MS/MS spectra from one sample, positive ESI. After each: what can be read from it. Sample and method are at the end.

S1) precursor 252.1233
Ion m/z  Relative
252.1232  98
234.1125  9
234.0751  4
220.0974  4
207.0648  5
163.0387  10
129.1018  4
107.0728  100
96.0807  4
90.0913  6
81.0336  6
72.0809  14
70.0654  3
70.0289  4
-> Ion formula probably C13H18NO4+. Estimated probability 0.75. tR 40 s.
Peak formulas, by exact mass: 252.1232: C13H18NO4+ (precursor) | 234.1125: C13H16NO3+ loss of H2O | 220.0974: C12H14NO3+ loss of CH4O | 207.0648: C11H11O4+ loss of C2H7N | 163.0387: C9H7O3+ loss of C4H11NO | 107.0728: C7H9N+• | 90.0913: C4H12NO+ | 81.0336: C5H5O+ | 72.0809: C4H10N+

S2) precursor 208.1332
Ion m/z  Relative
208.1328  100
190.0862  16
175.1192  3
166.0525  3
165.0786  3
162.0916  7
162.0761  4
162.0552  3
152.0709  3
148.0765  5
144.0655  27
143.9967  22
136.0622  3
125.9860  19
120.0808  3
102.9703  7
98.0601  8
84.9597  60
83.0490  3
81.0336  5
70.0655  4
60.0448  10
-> Ion formula probably C12H18NO2+. tR 41 s.

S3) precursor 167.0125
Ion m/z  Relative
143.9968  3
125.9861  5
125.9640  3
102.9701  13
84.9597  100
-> Reads as inorganic or metal-containing ion. Estimated probability 0.80. tR 119 s.

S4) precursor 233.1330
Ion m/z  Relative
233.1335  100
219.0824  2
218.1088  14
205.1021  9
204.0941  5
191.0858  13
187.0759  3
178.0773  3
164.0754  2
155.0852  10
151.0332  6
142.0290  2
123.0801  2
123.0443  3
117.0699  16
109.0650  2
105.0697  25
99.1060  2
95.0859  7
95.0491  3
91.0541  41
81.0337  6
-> Ion formula probably C18H17+. Estimated probability 0.68. tR 419 s.
Peak formulas, by exact mass: 233.1335: C18H17+ (precursor) | 218.1088: C17H14+• | 204.0941: C16H12+• | 191.0858: C15H11+ loss of C3H6 | 155.0852: C12H11+ loss of C6H6 | 117.0699: C9H9+ | 105.0697: C8H9+ | 95.0859: C7H11+ | 91.0541: C7H7+

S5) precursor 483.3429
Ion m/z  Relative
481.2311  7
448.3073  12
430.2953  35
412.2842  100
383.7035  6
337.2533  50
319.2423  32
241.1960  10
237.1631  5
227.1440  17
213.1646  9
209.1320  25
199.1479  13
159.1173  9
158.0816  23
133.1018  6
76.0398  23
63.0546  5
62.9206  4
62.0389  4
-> [M+NH4]+ of C26H43NO6; best candidate, uncertain: glycocholic acid, CC(CCC(=O)NCC(=O)O)C1CCC2C3C(O)CC4CC(O)CCC4(C)C3CC(O)C12C. Estimated probability 0.70. tR 509 s.
Chance of each structure for C26H43NO6 [M+NH4]+: glycocholic acid, CC(CCC(=O)NCC(=O)O)C1CCC2C3C(O)CC4CC(O)CCC4(C)C3CC(O)C12C (70%) | glycohyocholic acid, CC(CCC(=O)NCC(=O)O)C1CCC2C3C(O)C(O)C4CC(O)CCC4(C)C3CCC12C (6%) | CC(CCC(=O)NCC(=O)O)C1CCC2C3(O)CCC4CC(O)CCC4(C)C3CC(O)C12C (3%) | none of these (21%)
Peak formulas, by exact mass: 430.2953: C26H40NO4+ loss of 2 H2O + NH3 | 412.2842: C26H38NO3+ loss of H9NO3 | 337.2533: C24H33O+ | 319.2423: C24H31+ | 237.1631: C18H21+ | 209.1320: C16H17+ | 199.1479: C15H19+ | 159.1173: C12H15+ | 158.0816: C7H12NO3+ | 133.1018: C10H13+ | 76.0398: C2H6NO2+

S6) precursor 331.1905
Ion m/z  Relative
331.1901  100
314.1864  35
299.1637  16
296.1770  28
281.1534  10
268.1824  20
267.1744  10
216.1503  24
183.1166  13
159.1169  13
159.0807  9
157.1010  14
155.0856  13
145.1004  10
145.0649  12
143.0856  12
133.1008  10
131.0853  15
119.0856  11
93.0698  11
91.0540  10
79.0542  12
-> The ion is C20H27O4+. Estimated probability 0.93. tR 522 s.
Peak formulas, by exact mass: 331.1901: C20H27O4+ (precursor) | 299.1637: C19H23O3+ loss of CH4O | 296.1770: C20H24O2+• | 281.1534: C19H21O2+ loss of CH6O2 | 268.1824: C19H24O+• | 267.1744: C19H23O+ loss of CH2O2 + H2O | 216.1503: C15H20O+• | 183.1166: C14H15+ | 159.1169: C12H15+ | 159.0807: C11H11O+ | 157.1010: C12H13+ | 155.0856: C12H11+ | 145.1004: C11H13+ | 145.0649: C10H9O+ | 143.0856: C11H11+ | 133.1008: C10H13+ | 131.0853: C10H11+ | 119.0856: C9H11+ | 93.0698: C7H9+ | 91.0540: C7H7+ | 79.0542: C6H7+

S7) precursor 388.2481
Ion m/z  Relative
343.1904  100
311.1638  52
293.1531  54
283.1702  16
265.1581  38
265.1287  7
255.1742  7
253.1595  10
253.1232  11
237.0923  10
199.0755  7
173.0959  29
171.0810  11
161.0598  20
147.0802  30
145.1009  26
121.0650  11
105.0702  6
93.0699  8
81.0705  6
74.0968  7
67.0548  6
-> Mass differences fit C2H7N to 343.1904. Formula candidates: C23H34NO4+ 0.71. Under C23H34NO4+: fragments: 343.1904 C21H27O4+, 311.1638 C20H23O3+, 293.1531 C20H21O2+, 255.1742 C18H23O+, 253.1595 C18H21O+, 199.0755 C13H11O2+, 173.0959 C12H13O+, 171.0810 C12H11O+, 161.0598 C10H9O2+, 147.0802 C10H11O+, 145.1009 C11H13+, 121.0650 C8H9O+, 105.0702 C8H9+, 93.0699 C7H9+, 81.0705 C6H9+, 74.0968 C4H12N+, 67.0548 C5H7+. tR 540 s.

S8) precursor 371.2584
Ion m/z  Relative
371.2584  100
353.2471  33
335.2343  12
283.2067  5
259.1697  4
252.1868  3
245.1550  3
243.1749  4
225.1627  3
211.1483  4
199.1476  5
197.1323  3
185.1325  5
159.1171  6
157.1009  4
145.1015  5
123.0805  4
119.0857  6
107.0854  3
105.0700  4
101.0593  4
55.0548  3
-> Likely 3-Dehydrocholic acid, CC(CCC(=O)O)C1CCC2C3C(O)CC4CC(=O)CCC4(C)C3CC(O)C12C or a close isomer (C24H38O5, [M+H-2H2O]+). Class: Steroids and steroid derivatives. Estimated probability 0.83. tR 558 s.
Chance of each structure: 3-Dehydrocholic acid, CC(CCC(=O)O)C1CCC2C3C(O)CC4CC(=O)CCC4(C)C3CC(O)C12C as [M+H-2H2O]+ (44%) | 3-Oxo-5beta-chola-7,11-dien-24-oic Acid, CC(CCC(=O)O)C1CCC2C3=CCC4CC(=O)CCC4(C)C3C=CC21C as [M+H]+ (10%) | CC(CCC(=O)O)C1CCC2C3CCC4CC(O)CC(=O)C4(C)C3CC(O)C12C as [M+H-2H2O]+ (4%) | none of these (42%)
Peak formulas, by exact mass: 371.2584: C24H35O3+ (precursor) | 353.2471: C24H33O2+ loss of H2O | 259.1697: C17H23O2+ | 243.1749: C17H23O+ | 225.1627: C17H21+ | 211.1483: C16H19+ | 199.1476: C15H19+ | 197.1323: C15H17+ | 185.1325: C14H17+ | 159.1171: C12H15+ | 157.1009: C12H13+ | 145.1015: C11H13+ | 123.0805: C8H11O+ | 119.0857: C9H11+ | 107.0854: C8H11+ | 105.0700: C8H9+ | 101.0593: C5H9O2+ | 55.0548: C4H7+

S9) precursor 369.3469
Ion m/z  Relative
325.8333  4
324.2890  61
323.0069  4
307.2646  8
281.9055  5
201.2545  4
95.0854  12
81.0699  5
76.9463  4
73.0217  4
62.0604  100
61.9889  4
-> Likely the lipid NAE 20:2 (C22H41NO2, [M+NH4]+). Estimated probability 0.70. tR 687 s.
Peak formulas, by exact mass: 324.2890: C20H38NO2+ loss of C2H7N | 95.0854: C7H11+ | 81.0699: C6H9+ | 62.0604: C2H8NO+

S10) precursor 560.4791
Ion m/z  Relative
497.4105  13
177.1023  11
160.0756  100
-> Ion formula probably C34H62N3O3+. Estimated probability 0.73. tR 708 s.
Peak formulas, by exact mass: 497.4105: C32H53N2O2+ loss of C2H9NO | 177.1023: C10H13N2O+ | 160.0756: C10H10NO+

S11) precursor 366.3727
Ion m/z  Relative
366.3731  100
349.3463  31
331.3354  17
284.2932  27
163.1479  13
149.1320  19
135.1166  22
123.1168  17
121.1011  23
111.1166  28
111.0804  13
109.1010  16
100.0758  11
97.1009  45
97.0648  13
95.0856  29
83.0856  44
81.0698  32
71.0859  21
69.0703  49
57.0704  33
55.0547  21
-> Likely formula C24H47NO ([M+H]+, ion C24H48NO+). Estimated probability 0.95. tR 810 s.
Peak formulas, by exact mass: 366.3731: C24H48NO+ (precursor) | 349.3463: C24H45O+ loss of NH3 | 331.3354: C24H43+ loss of H2O + NH3 | 163.1479: C12H19+ | 149.1320: C11H17+ | 135.1166: C10H15+ | 123.1168: C9H15+ | 121.1011: C9H13+ | 111.1166: C8H15+ | 111.0804: C7H11O+ | 109.1010: C8H13+ | 100.0758: C5H10NO+ | 97.1009: C7H13+ | 97.0648: C6H9O+ | 95.0856: C7H11+ | 83.0856: C6H11+ | 81.0698: C6H9+ | 71.0859: C5H11+ | 69.0703: C5H9+ | 57.0704: C4H9+ | 55.0547: C4H7+

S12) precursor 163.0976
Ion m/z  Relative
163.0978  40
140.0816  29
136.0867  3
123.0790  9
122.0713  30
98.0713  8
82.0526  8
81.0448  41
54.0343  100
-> Likely formula C8H10N4 ([M+H]+, ion C8H11N4+). Estimated probability 0.89. tR 816 s.
Peak formulas, by exact mass: 163.0978: C8H11N4+ (precursor) | 122.0713: C6H8N3+ loss of C2H3N | 98.0713: C4H8N3+ loss of C4H3N | 81.0448: C4H5N2+ loss of C4H6N2 | 54.0343: C3H4N+

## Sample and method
Source: Paenibacillus polymyxa
Instrument: Q Exactive
Extract: methanol-water 1:1
Time: 2 days
Method: C18 positive mode Q Exactive
Material: spent coffee grounds
Treatment: inoculated with Paenibacillus
Title: Paenibacillus in spent coffee grounds
Tags: Paenibacillus, Coffee, Food
